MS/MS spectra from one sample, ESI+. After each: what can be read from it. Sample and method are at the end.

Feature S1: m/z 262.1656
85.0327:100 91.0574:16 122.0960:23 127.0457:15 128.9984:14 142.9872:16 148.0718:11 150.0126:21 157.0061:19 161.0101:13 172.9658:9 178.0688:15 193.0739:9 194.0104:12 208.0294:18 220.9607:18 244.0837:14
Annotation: Ion formula probably C12H24NO5+. This scan alone may not settle the call. Much of the strong signal is not assigned to this ion. Retention time: 0.9 min.

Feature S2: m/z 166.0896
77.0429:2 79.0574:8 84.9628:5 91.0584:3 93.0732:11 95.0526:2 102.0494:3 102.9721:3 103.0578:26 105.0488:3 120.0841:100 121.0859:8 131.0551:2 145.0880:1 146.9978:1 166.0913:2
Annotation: Losses from the precursor: CH2O2 to 120.0841. Formula candidates: C6H16NO2S+ 0.48. Retention time: 1.0 min.

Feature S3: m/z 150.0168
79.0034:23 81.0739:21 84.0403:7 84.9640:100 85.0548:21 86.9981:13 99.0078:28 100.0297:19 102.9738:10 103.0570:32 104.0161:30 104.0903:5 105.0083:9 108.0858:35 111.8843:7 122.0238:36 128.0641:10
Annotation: Likely inorganic or metal-containing ion. This scan alone may not settle the call. Retention time: 1.0 min.

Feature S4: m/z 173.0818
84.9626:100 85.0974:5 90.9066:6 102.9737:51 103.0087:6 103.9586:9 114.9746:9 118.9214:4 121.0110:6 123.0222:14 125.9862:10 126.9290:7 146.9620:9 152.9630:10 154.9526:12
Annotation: Ion formula probably C8H13O4+. This scan alone may not settle the call. Much of the strong signal is not assigned to this ion. Retention time: 1.1 min.

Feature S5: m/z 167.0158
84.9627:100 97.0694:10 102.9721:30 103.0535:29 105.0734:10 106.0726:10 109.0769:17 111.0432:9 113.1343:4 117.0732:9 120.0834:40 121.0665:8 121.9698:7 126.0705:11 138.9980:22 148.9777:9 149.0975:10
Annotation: Likely inorganic or metal-containing ion. This scan alone may not settle the call. Retention time: 1.2 min.

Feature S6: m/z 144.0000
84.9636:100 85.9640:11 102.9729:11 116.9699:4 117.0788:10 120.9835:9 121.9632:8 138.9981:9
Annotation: Likely inorganic or metal-containing ion. Retention time: 1.4 min.

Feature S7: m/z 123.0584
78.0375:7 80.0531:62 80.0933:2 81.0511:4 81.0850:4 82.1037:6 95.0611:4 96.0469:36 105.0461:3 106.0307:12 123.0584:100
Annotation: Losses from the precursor: NH3 to 106.0307, HCN to 96.0469, HNCO to 80.0531, CH3NO to 78.0375. Retention time: 1.5 min.

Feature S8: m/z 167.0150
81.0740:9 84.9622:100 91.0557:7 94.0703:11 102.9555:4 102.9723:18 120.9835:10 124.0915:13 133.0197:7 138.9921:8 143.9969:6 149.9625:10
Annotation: Likely inorganic or metal-containing ion. Retention time: 1.8 min.

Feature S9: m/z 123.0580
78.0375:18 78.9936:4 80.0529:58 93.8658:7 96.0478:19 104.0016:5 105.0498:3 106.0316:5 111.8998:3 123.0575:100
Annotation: Losses from the precursor: HCN to 96.0478, HNCO to 80.0529, CH3NO to 78.0375. Retention time: 1.9 min.

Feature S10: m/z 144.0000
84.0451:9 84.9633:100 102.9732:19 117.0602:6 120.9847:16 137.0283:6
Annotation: Likely inorganic or metal-containing ion. Retention time: 2.1 min.

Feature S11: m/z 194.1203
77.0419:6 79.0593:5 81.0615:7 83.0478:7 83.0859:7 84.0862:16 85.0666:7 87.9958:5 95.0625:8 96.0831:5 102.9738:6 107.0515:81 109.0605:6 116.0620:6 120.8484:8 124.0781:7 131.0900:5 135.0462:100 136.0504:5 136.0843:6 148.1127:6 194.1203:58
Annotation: Ion formula C11H16NO2+; adduct and structure open. This scan alone may not settle the call. Much of the strong signal is not assigned to this ion. Retention time: 2.2 min.

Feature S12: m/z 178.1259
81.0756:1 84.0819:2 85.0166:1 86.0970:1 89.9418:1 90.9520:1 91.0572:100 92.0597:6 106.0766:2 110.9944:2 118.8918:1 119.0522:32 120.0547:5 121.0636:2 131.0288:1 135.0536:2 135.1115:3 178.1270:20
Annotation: Losses from the precursor: C3H9N to 119.0522. Formula candidates: C8H20NOS+ 0.28. Retention time: 2.2 min.

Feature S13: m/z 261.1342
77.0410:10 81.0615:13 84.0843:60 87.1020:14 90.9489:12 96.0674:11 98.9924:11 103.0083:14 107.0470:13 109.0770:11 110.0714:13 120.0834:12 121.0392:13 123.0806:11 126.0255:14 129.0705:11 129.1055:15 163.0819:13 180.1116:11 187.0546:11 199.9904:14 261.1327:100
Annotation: By mass alone: 129.0705 C10H9+, 109.0770 C6H9N2+. Retention time: 2.2 min.

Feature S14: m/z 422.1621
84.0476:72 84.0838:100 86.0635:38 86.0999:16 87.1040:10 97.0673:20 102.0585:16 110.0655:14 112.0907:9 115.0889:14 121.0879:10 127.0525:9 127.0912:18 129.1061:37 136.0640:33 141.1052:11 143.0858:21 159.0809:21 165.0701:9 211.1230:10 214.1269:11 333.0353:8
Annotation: Ion formula probably C16H28N3O8S+. This scan alone may not settle the call. Much of the strong signal is not assigned to this ion. Retention time: 2.2 min.

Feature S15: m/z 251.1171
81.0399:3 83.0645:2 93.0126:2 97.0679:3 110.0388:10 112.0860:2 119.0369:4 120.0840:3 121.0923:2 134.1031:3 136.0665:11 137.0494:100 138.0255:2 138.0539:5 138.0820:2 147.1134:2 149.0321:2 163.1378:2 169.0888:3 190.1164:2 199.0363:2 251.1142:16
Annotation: Ion formula probably C11H15N4O3+. This scan alone may not settle the call. Much of the strong signal is not assigned to this ion. Retention time: 2.2 min.

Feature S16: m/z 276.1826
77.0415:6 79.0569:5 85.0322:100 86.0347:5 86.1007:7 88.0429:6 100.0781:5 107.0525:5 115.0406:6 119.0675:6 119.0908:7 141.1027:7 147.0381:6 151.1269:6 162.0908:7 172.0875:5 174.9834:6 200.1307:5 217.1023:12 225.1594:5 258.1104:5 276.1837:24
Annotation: Ion formula C13H26NO5+; adduct and structure open. This scan alone may not settle the call. Much of the strong signal is not assigned to this ion. Retention time: 2.3 min.

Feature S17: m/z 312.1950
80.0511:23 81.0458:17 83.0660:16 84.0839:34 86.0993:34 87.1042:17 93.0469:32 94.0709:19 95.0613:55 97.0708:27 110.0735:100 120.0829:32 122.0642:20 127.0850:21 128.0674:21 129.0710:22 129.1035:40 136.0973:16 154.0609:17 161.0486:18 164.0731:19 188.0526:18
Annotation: By mass alone: 95.0613 C5H7N2+, 81.0458 C4H5N2+, 80.0511 C5H6N+. Retention time: 2.3 min.

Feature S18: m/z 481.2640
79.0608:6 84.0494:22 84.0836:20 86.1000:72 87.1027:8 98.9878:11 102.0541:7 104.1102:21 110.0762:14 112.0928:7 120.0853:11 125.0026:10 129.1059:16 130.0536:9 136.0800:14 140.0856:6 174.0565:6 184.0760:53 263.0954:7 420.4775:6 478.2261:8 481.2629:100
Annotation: Ion formula probably C21H42N2O8P+. Another ion of the same compound would help confirm this. Retention time: 2.3 min.

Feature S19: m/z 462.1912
76.0254:55 84.0485:100 84.0835:32 86.1008:58 95.0880:13 96.0497:13 102.0591:22 110.0747:29 116.0211:16 118.0667:15[C8H8N+] 120.0828:30 125.1004:13 129.0702:12[C10H9+] 129.1067:14 130.0540:22 139.0948:12 139.1133:14[C9H15O+] 144.0161:21 162.0266:13 179.0492:38 197.1154:12 308.0944:32[C10H18N3O6S+]
Annotation: Ion formula probably C19H32N3O8S+. Likely class: Carboxylic acids and derivatives. This scan alone may not settle the call. Retention time: 2.3 min.

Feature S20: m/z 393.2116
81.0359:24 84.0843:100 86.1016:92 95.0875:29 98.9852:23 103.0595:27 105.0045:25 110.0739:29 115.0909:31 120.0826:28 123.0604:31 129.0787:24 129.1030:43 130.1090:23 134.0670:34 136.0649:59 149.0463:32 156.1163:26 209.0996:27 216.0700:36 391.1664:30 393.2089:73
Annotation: By mass alone: 95.0875 C7H11+. Retention time: 2.3 min.

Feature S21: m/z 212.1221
92.0532:17[C3H10NS+] 94.0670:13[C6H8N+] 95.0522:66 97.0699:15 105.0490:26[C3H9N2S+] 109.0763:10[C6H9N2+] 119.0635:100[C4H11N2S+ (loss of C6H7N)] 120.0736:9 123.0840:15 128.0609:9 130.0448:9[C4H8N3S+ (loss of C6H10)] 133.0170:11 136.0745:9 139.0430:10 145.0743:11 145.1084:11 147.0943:10[C6H15N2S+ (loss of C4H3N)] 153.0457:14 162.0591:10 187.0842:11 195.0962:25[C10H15N2S+ (loss of NH3)] 212.1208:58[C10H18N3S+ precursor]
Annotation: Ion formula probably C10H18N3S+. Retention time: 2.3 min.
Possible structures for C10H17N3S [M+H]+ (probability): Pramipexole, CCCNC1CCc2nc(N)sc2C1, p=0.26; CS(C)(C)N=C(N)Nc1ccccc1, p=0.06; not listed, p=0.68

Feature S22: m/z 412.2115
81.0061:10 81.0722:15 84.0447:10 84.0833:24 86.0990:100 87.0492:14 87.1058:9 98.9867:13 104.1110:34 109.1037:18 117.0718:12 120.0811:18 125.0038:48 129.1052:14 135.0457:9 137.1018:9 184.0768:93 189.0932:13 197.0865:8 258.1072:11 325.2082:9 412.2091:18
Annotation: Ion formula probably C17H35NO8P+. This scan alone may not settle the call. Retention time: 2.3 min.

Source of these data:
Organism or sample type: Mus musculus
Mass spectrometer: maXis
Study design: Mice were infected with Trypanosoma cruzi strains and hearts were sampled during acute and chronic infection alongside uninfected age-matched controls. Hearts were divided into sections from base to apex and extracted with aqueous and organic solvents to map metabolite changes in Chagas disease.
Material: heart tissue
Health: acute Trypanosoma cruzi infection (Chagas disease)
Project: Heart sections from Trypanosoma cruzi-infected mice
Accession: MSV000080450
